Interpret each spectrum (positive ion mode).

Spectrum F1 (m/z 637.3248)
180.1013(3)(C10H14NO2+)  270.1342(2)  271.1473(3)(C21H19+)  272.1584(2)  285.1658(6)  321.1674(3)(C13H25N2O7+)  323.1511(4)  323.1863(3)  337.1042(3)  343.1665(38)(C19H23N2O4+)
344.1748(65)(C22H22N3O+)  345.1787(14)  469.2604(8)  470.2583(5)(C33H32N3+)  512.2417(6)  513.2563(5)(C28H37N2O7+)  635.3159(2)  637.3265(100)(C34H45N4O8+ precursor)
ID: Ion formula probably C34H45N4O8+. This ion alone may not settle the call. Estimated probability 0.61. RT 3.2 min.

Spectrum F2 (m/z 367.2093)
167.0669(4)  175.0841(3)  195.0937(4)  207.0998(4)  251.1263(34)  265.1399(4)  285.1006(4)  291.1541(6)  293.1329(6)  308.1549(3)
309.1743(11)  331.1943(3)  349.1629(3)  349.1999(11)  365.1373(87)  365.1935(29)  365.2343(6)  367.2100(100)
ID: Ion formula probably C18H32NaO6+. This scan alone may not settle the call. RT 3.2 min.

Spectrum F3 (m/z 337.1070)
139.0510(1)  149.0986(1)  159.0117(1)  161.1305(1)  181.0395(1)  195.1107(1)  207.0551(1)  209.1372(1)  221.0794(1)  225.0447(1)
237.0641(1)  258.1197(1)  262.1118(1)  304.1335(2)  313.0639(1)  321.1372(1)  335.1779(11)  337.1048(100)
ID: Ion formula probably C18H18NaO5+. This scan alone may not settle the call. RT 3.3 min.

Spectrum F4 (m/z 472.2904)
80.0547(14)  89.0597(85)(C4H9O2+)  102.0675(26)  111.0741(20)  124.0794(17)  133.0860(100)(C6H13O3+)  155.1003(38)  177.1118(49)(C8H17O4+)  221.1373(30)(C10H21O5+)  261.0800(9)
261.1126(12)  271.1432(10)  345.1825(31)  448.0996(9)  469.2457(12)  469.2837(15)  470.2233(10)  470.2686(50)
ID: The ion is C24H42NO8+. This scan alone may not settle the call. Estimated probability 0.91. RT 3.3 min.

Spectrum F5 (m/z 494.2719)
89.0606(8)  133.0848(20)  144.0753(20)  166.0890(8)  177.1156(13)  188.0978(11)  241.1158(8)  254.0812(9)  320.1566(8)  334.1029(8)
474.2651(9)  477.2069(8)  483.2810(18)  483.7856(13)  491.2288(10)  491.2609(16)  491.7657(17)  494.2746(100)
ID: Ion formula probably C24H41NNaO8+. This ion alone may not settle the call. RT 3.3 min.

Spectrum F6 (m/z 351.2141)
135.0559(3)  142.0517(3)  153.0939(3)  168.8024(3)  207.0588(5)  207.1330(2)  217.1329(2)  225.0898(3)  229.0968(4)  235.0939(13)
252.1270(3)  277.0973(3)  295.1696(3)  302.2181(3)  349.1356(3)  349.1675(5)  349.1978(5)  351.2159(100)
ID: Ion formula probably C20H31O5+. This scan alone may not settle the call. RT 3.3 min.

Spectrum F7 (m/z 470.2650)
90.0666(6)  105.0347(6)(C7H5O+)  126.0899(5)  166.0873(8)(C9H12NO2+)  194.0828(8)(C10H12NO3+)  243.7274(5)  259.0659(6)  285.1619(8)(C17H21N2O2+)  301.1525(6)  303.1732(6)
329.1906(10)(C24H25O+)  345.1799(61)(C19H25N2O4+)  346.1841(10)  467.2608(11)  468.2205(8)  468.2675(12)  468.3087(12)  470.2680(100)(C26H36N3O5+ precursor)
ID: Ion formula probably C26H36N3O5+. May be an in-source fragment. Estimated probability 0.54. RT 3.3 min.

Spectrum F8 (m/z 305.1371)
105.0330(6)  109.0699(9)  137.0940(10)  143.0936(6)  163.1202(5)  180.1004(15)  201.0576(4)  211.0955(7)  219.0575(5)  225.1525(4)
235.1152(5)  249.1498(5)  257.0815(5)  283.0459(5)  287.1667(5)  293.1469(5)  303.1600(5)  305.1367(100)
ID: Ion formula probably C15H22NaO5+. This scan alone may not settle the call. RT 3.4 min.

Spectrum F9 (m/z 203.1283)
83.0458(4)  83.0852(7)(C6H11+)  95.0821(4)  97.0662(4)(C6H9O+)  121.1001(16)(C9H13+)  131.0874(3)  139.1125(22)(C9H15O+)  140.1227(5)  149.0973(4)(C10H13O+)  157.0323(4)
167.0645(5)  177.0079(5)  179.0701(4)  181.0435(4)  185.1187(10)(C10H17O3+)  189.0101(4)  199.8814(5)  203.1280(100)(C10H19O4+ precursor)
ID: Ion C10H19O4+, likely [M+H]+ of C10H18O4; structure open. Estimated probability 0.76. RT 3.4 min.

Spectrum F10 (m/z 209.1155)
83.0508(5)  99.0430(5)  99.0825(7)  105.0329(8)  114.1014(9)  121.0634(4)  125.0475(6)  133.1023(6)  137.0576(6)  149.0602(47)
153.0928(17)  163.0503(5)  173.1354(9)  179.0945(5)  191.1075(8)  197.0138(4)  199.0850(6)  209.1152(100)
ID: Ion formula probably C10H18NaO3+. This scan alone may not settle the call. RT 3.4 min.

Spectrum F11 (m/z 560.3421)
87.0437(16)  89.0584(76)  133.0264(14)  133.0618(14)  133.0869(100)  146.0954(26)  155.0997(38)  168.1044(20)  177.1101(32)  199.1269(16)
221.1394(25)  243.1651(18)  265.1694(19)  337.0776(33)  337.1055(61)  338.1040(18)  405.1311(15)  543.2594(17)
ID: Ion formula probably C28H50NO10+. This scan alone may not settle the call. Some main peaks are unassigned, so the spectrum may be mixed. RT 3.4 min.

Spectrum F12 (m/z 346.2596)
125.0954(2)(C8H13O+)  127.0752(3)(C7H11O2+)  139.1103(2)  142.1203(2)  155.1075(4)(C9H15O2+)  156.1389(2)(C9H18NO+)  160.1322(13)(C8H18NO2+)  161.1398(2)  163.0753(3)(C10H11O2+)  164.0765(2)
173.1179(8)(C9H17O3+)  211.1317(4)  214.1450(2)(C11H20NO3+)  232.1552(6)(C11H22NO4+)  293.2143(3)  311.2231(4)(C18H31O4+)  328.2503(2)(C18H34NO4+)  346.2604(100)(C18H36NO5+ precursor)
ID: Ion formula probably C18H36NO5+. This scan alone may not settle the call. Estimated probability 0.79. RT 3.5 min.

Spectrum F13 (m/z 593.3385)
89.0568(18)  133.0858(27)  144.0797(9)  166.0877(19)(C9H12NO2+)  177.1105(12)  285.1594(13)(C17H21N2O2+)  307.1644(11)(C16H23N2O4+)  337.1081(12)(C20H17O5+)  343.1685(33)  344.1713(30)
345.1811(34)(C19H25N2O4+)  346.1799(12)(C23H24NO2+)  468.2489(43)(C26H34N3O5+)  469.2561(13)(C28H37O6+)  470.2599(26)  471.2664(8)(C30H35N2O3+)  591.3143(27)  593.3330(100)(C33H45N4O6+ precursor)
ID: Ion C33H45N4O6+, likely [M+H]+ of C33H44N4O6; structure open. This scan alone may not settle the call. Estimated probability 0.81. RT 3.5 min.
Candidates for C33H44N4O6 [M+H]+, with the chance of each: CCC1=C(C)C(=O)NC1CC1=NC(=Cc2[nH]c(CC3NC(=O)C(CC)C3C)c(C)c2CCC(=O)O)C(CCC(=O)O)=C1C (in silico) (0.10); CCC=C(C)C(Cc1[nH]c(C=C2N=C(CC3NC(=O)C(C)=C3CC)C(C)=C2CCC(=O)O)c(CCC(=O)O)c1C)NC=O (0.03); something else (0.87)

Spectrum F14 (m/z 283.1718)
107.0490(100)(C7H7O+)  108.0536(18)  133.0626(12)  147.0815(10)(C10H11O+)  165.0896(9)  189.1203(12)  190.1048(8)  195.1375(8)(C12H19O2+)  215.0225(11)  218.0776(10)
222.0574(8)  237.0780(8)  238.1552(8)  264.2224(9)  265.1395(12)  281.1395(13)  281.2264(14)  283.1683(60)(C19H23O2+ precursor)
ID: The ion is C19H23O2+. This scan alone may not settle the call. Estimated probability 0.93. RT 3.5 min.

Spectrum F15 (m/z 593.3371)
89.0588(15)  107.0493(13)(C7H7O+)  133.0492(20)(C5H9O4+)  173.0619(13)  283.1691(17)(C19H23O2+)  285.1632(16)(C22H21+)  307.1697(41)(C21H23O2+)  337.1057(11)(C20H17O5+)  343.1679(80)  344.1740(95)
345.1785(35)  346.1827(12)  349.1798(25)(C23H25O3+)  468.2496(36)(C26H34N3O5+)  469.2561(27)(C28H37O6+)  470.2622(16)(C26H36N3O5+)  591.3159(43)  593.3370(100)(C33H45N4O6+ precursor)
ID: Ion formula probably C33H45N4O6+. This scan alone may not settle the call. Estimated probability 0.68. RT 3.5 min.
Candidates for C33H44N4O6 [M+H]+, with the chance of each: Urobilinogen, CCC1=C(C)C(Cc2[nH]c(Cc3[nH]c(CC4NC(=O)C(C)=C4CC)c(C)c3CCC(=O)O)c(CCC(=O)O)c2C)NC1=O (0.29); something else (0.71)

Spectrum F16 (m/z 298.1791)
83.0837(43)  87.0806(7)(C5H11O+)  107.0496(10)(C7H7O+)  126.0915(100)(C7H12NO+)  127.0952(7)  133.0653(15)(C9H9O+)  152.0730(7)  166.0894(16)  174.0586(7)  199.1158(9)
199.1457(10)  219.0852(11)  225.1366(10)  250.1005(7)  263.1630(8)  268.1689(11)(C16H23NNaO+)  286.1706(12)  298.1786(87)(C17H25NNaO2+ precursor)
ID: Ion formula probably C17H25NNaO2+. This scan alone may not settle the call. Estimated probability 0.72. RT 3.5 min.
Candidates for C17H25NO2 [M+Na]+, with the chance of each: Menthyl anthranilate, CC1CCC(C(C)C)C(OC(=O)c2ccccc2N)C1 (0.13); something else (0.87)

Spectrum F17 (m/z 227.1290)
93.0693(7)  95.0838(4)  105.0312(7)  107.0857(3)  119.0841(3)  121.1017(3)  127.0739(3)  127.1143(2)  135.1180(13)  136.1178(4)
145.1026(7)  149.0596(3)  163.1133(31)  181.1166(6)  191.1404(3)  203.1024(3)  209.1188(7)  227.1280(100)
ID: The ion is C12H19O4+. This scan alone may not settle the call. RT 3.5 min.

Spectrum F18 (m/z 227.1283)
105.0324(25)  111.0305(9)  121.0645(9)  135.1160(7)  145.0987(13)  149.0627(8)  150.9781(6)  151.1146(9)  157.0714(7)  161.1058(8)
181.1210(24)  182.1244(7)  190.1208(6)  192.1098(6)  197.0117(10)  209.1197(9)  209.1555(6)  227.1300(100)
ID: The ion is C12H19O4+. RT 3.6 min.

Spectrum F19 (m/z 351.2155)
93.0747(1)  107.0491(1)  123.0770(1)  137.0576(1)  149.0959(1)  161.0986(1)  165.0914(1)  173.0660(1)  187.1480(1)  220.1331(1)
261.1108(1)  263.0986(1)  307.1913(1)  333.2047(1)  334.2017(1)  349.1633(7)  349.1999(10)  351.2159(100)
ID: Ion formula probably C20H31O5+. This scan alone may not settle the call. RT 3.6 min.

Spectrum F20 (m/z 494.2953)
125.0954(5)(C8H13O+)  126.0935(4)  166.0860(5)(C9H12NO2+)  169.0893(5)  175.1111(4)(C12H15O+)  295.0613(4)  337.1100(4)(C17H21O5S+)  347.0464(4)  396.2445(7)  396.3246(75)(C27H42NO+)
397.3301(23)  414.3357(100)(C27H44NO2+)  415.3400(30)  416.3318(8)  475.2621(6)  491.2690(13)  492.2599(9)  494.2957(63)(C27H44NO5S+ precursor)
ID: Ion C27H44NO5S+, likely [M+H]+ of C27H43NO5S; structure open. Estimated probability 0.75. RT 3.6 min.

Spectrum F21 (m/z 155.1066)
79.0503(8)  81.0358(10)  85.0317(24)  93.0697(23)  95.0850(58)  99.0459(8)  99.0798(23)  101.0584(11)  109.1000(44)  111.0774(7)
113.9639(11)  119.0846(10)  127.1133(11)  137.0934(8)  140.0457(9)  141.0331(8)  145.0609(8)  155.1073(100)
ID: Ion formula probably C9H15O2+. This scan alone may not settle the call. RT 3.6 min.

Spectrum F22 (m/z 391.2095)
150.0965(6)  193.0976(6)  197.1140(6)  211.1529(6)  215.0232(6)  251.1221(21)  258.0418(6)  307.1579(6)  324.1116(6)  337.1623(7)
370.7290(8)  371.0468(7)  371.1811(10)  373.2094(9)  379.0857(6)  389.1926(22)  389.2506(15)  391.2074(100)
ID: Ion formula probably C20H32NaO6+. This scan alone may not settle the call. RT 3.7 min.

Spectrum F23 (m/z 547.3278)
224.1214(4)  225.1391(6)(C15H17N2+)  233.0784(6)  239.1517(4)(C11H19N4O2+)  271.1451(7)(C16H19N2O2+)  272.1538(15)  273.1609(5)(C16H21N2O2+)  283.1455(6)(C17H19N2O2+)  297.1610(15)(C18H21N2O2+)  298.1688(35)
299.1750(10)  335.1868(6)(C20H23N4O+)  337.1072(59)  338.1099(9)  422.2431(26)(C25H32N3O3+)  423.2458(11)  545.3016(6)  547.3286(100)(C32H43N4O4+ precursor)
ID: Ion formula probably C32H43N4O4+. This scan alone may not settle the call. Estimated probability 0.68. RT 3.7 min.

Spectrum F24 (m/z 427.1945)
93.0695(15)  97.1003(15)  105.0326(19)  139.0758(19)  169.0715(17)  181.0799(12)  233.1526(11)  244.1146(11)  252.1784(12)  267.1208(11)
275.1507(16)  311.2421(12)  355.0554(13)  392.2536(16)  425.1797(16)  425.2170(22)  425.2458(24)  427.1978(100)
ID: Ion formula probably C19H32NaO9+. This ion alone may not settle the call. RT 3.7 min.

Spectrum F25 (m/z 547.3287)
213.1385(7)(C14H17N2+)  225.1390(8)(C15H17N2+)  233.0804(4)(C13H13O4+)  239.1529(4)(C16H19N2+)  243.1512(3)(C15H19N2O+)  271.1433(6)(C16H19N2O2+)  272.1537(14)  273.1559(4)  297.1616(14)(C18H21N2O2+)  298.1689(36)
299.1756(5)(C18H23N2O2+)  335.1866(3)(C20H23N4O+)  337.1054(28)  338.1091(7)  422.2436(27)(C25H32N3O3+)  423.2505(9)(C27H35O4+)  545.3027(4)  547.3294(100)(C32H43N4O4+ precursor)
ID: Ion formula probably C32H43N4O4+. This scan alone may not settle the call. Estimated probability 0.72. RT 3.7 min.

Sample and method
Organism: Homo sapiens
Mass spectrometer: maXis
Sample metadata: material: feces
Dataset: Danone fermentation study
Tags: fecal, fermentation, fermented foods
